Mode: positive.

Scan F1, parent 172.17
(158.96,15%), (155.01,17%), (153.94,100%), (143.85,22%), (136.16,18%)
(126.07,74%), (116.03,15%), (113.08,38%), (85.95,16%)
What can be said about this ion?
Ion formula probably C10H22NO+. The spectrum may be mixed. Retention 7.0 min. Energy setting: 35.

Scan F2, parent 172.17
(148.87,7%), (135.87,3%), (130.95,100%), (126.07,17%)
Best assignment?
Ion formula probably C10H22NO+. Retention 7.0 min. Energy setting: 35.

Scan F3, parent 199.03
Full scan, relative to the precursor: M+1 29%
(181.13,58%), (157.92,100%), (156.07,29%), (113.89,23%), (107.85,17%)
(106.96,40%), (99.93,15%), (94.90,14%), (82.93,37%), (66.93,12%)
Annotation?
Likely inorganic or metal-containing ion. (p = 0.65). Retention 7.2 min. Energy setting: 35.

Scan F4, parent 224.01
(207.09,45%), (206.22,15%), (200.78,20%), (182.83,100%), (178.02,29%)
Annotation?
Likely inorganic or metal-containing ion. This scan alone may not settle the call. (p = 0.77) The spectrum may be mixed. Retention 7.2 min. Energy setting: 35.

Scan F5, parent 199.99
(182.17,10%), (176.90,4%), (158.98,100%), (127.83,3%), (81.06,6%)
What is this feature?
Likely inorganic or metal-containing ion. (p = 0.65) The spectrum may be mixed. Retention 7.2 min. Energy setting: 35.

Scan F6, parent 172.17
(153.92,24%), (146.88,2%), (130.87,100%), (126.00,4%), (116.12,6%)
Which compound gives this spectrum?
Ion formula probably C10H22NO+. Retention 7.4 min. Energy setting: 35.

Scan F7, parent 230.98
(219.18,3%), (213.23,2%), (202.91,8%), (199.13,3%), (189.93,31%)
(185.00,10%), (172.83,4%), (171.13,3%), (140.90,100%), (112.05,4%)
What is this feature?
Likely inorganic or metal-containing ion. (p = 0.65). Retention 7.4 min. Energy setting: 35.

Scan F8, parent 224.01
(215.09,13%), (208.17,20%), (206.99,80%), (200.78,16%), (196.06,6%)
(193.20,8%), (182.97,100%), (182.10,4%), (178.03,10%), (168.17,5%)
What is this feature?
Likely inorganic or metal-containing ion. This scan alone may not settle the call. (p = 0.78) The spectrum may be mixed. Retention 7.4 min. Energy setting: 35.

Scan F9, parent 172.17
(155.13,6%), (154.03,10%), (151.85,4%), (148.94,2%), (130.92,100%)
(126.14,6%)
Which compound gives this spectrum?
Ion formula probably C10H22NO+. Retention 7.5 min. Energy setting: 35.

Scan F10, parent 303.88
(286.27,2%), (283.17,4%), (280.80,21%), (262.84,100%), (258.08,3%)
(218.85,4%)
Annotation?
Likely inorganic or metal-containing ion. (p = 0.65). Retention 7.6 min. Energy setting: 35.

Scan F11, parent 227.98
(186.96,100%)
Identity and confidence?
Likely inorganic or metal-containing ion. This scan alone may not settle the call. (p = 0.78). Retention 7.7 min. Energy setting: 35.

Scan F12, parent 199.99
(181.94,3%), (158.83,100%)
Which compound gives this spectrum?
Likely inorganic or metal-containing ion. (p = 0.65). Retention 7.7 min. Energy setting: 35.

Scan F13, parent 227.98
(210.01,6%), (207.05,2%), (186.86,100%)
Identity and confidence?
Likely inorganic or metal-containing ion. (p = 0.65). Retention 7.7 min. Energy setting: 35.

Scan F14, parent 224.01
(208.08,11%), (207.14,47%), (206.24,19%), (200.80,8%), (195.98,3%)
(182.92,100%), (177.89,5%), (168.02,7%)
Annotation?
Likely inorganic or metal-containing ion. This scan alone may not settle the call. (p = 0.77) The spectrum may be mixed. Retention 7.8 min. Energy setting: 35.

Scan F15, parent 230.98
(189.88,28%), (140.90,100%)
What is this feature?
Likely inorganic or metal-containing ion. (p = 0.65). Retention 7.9 min. Energy setting: 35.

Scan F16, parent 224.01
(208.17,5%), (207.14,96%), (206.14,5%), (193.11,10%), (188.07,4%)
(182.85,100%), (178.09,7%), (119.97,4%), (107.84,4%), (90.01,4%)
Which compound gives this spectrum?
Likely inorganic or metal-containing ion. This scan alone may not settle the call. (p = 0.76). Retention 7.9 min. Energy setting: 35.

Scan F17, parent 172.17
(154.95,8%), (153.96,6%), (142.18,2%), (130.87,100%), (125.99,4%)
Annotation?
Ion formula probably C10H22NO+. Retention 7.9 min. Energy setting: 35.

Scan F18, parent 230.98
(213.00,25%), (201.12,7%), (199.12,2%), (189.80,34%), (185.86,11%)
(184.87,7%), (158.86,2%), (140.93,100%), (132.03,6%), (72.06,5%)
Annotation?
Likely inorganic or metal-containing ion. (p = 0.65). Retention 7.9 min. Energy setting: 35.

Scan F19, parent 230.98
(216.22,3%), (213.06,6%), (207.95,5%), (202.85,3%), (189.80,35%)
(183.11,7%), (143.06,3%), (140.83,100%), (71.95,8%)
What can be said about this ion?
Likely inorganic or metal-containing ion. (p = 0.65). Retention 8.0 min. Energy setting: 35.

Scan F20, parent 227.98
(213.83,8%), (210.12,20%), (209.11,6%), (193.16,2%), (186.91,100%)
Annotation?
Likely inorganic or metal-containing ion. (p = 0.65) The spectrum may be mixed. Retention 8.1 min. Energy setting: 35.

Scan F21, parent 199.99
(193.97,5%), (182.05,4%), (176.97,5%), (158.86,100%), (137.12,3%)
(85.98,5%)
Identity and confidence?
Likely inorganic or metal-containing ion. (p = 0.65) The spectrum may be mixed. Retention 8.2 min. Energy setting: 35.

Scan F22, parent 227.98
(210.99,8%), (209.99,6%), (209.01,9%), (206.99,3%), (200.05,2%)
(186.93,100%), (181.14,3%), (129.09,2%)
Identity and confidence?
Likely inorganic or metal-containing ion. This scan alone may not settle the call. (p = 0.78). Retention 8.2 min. Energy setting: 35.

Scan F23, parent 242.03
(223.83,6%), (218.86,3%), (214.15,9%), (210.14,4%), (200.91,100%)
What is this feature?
Likely inorganic or metal-containing ion. (p = 0.65). Retention 8.2 min. Energy setting: 35.

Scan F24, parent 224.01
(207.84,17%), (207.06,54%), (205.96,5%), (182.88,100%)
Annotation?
Likely inorganic or metal-containing ion. (p = 0.65) The spectrum may be mixed. Retention 8.3 min. Energy setting: 35.

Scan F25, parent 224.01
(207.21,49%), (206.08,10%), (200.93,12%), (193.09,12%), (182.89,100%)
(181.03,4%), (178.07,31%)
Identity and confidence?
Likely inorganic or metal-containing ion. This scan alone may not settle the call. (p = 0.78). Retention 8.3 min. Energy setting: 35.

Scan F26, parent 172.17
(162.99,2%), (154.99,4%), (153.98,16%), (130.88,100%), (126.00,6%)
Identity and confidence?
Ion formula probably C10H22NO+. The spectrum may be mixed. Retention 8.3 min. Energy setting: 35.

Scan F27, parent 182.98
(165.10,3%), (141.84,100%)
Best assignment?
Likely inorganic or metal-containing ion. (p = 0.65). Retention 8.3 min. Energy setting: 35.

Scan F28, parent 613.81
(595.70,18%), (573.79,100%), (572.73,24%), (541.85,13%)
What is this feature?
Likely inorganic or metal-containing ion. (p = 0.65) The spectrum may be mixed. Retention 8.4 min. Energy setting: 35.

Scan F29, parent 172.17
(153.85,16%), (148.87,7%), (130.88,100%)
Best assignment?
Ion formula probably C10H22NO+. Retention 8.4 min. Energy setting: 35.

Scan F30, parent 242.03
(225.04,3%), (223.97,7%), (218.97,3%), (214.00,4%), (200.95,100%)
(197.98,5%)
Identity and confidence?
Likely inorganic or metal-containing ion. (p = 0.65). Retention 8.6 min. Energy setting: 35.

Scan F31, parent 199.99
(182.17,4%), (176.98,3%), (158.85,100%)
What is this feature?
Likely inorganic or metal-containing ion. (p = 0.65) The spectrum may be mixed. Retention 8.6 min. Energy setting: 35.

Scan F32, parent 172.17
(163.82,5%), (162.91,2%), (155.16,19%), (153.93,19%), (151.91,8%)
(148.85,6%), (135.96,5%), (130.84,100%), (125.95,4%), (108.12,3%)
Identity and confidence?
Ion formula probably C10H22NO+. The spectrum may be mixed. Retention 8.9 min. Energy setting: 35.

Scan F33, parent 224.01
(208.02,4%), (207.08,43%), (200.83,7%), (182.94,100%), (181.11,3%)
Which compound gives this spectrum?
Likely inorganic or metal-containing ion. This scan alone may not settle the call. (p = 0.78) The spectrum may be mixed. Retention 8.9 min. Energy setting: 35.

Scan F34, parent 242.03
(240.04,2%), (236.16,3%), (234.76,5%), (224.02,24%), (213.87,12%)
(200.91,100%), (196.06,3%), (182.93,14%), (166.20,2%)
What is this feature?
Likely inorganic or metal-containing ion. (p = 0.65). Retention 9.1 min. Energy setting: 35.

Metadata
Listed for the study as a whole: food metagenome, blank sample
MS platform: LTQ-FT (Thermo Fisher Scientific)
This injection: organism: food metagenome; food: Bread
Dataset: Untargeted metabolome analysis of foods using LC-MS (1)
Repository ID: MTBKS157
